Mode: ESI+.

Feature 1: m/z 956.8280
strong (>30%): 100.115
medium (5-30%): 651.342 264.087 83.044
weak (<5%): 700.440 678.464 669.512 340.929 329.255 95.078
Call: Best ion formula, uncertain: C60H110NO7+. Much of the strong signal is not assigned to this ion. Observed at 42.1 min.

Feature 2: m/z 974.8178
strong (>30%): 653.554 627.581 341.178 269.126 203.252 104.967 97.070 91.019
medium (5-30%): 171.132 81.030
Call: The ion is C63H108NO6+. Observed at 42.1 min.

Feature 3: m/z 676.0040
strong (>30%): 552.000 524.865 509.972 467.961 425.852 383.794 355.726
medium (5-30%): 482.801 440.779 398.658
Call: Likely inorganic or metal-containing ion. Observed at 42.1 min.

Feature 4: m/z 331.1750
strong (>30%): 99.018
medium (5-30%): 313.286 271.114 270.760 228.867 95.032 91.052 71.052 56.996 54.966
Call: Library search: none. No confident formula. Observed at 42.1 min.

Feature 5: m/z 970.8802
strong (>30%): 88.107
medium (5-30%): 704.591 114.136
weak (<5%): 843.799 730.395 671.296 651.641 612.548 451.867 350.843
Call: The ion is C62H116NO6+. Much of the strong signal is not assigned to this ion. Observed at 42.1 min.

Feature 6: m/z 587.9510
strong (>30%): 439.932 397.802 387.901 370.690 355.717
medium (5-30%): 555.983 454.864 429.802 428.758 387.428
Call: Likely inorganic or metal-containing ion. Observed at 42.1 min.

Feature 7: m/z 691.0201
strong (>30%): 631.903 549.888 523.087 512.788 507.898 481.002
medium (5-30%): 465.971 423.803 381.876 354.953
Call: Likely inorganic or metal-containing ion. Observed at 42.1 min.

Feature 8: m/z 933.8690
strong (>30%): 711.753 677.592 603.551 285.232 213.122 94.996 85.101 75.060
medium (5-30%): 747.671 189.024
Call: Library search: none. No confident formula. Observed at 42.1 min.

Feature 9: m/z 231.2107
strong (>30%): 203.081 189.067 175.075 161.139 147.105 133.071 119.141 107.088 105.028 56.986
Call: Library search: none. No confident formula. Observed at 42.1 min.

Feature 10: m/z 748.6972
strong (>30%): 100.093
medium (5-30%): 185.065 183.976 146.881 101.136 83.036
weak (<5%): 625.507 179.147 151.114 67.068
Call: Best ion formula, uncertain: C51H90NO2+. Much of the strong signal is not assigned to this ion. Observed at 42.2 min.

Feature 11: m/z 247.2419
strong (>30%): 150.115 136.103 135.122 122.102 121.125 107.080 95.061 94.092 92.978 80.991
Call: Best ion formula, uncertain: C18H31+. Much of the strong signal is not assigned to this ion. Observed at 42.2 min.

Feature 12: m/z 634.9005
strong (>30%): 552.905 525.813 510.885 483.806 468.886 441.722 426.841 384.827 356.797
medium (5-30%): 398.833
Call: Likely inorganic or metal-containing ion. Observed at 42.2 min.

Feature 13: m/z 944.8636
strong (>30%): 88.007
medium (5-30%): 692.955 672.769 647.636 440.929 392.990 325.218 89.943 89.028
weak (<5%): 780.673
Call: Best ion formula, uncertain: C60H114NO6+. Much of the strong signal is not assigned to this ion. Observed at 42.2 min.

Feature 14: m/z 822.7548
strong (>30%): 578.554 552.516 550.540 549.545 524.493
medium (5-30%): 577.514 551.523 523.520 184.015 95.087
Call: Best ion formula, uncertain: C51H100NO6+. Observed at 42.2 min.

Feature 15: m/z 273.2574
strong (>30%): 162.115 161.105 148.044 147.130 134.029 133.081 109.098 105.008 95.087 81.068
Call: The ion is C20H33+. This scan alone may not settle the call. Much of the strong signal is not assigned to this ion. Observed at 42.2 min.

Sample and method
Organism: Homo sapiens
Instrument: Orbitrap Eclipse
Preparation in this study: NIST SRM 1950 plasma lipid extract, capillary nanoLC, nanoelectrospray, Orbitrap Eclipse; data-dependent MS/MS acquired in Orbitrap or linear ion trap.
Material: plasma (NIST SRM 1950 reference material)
Method: MS/MS in quadrupole linear ion trap
Project: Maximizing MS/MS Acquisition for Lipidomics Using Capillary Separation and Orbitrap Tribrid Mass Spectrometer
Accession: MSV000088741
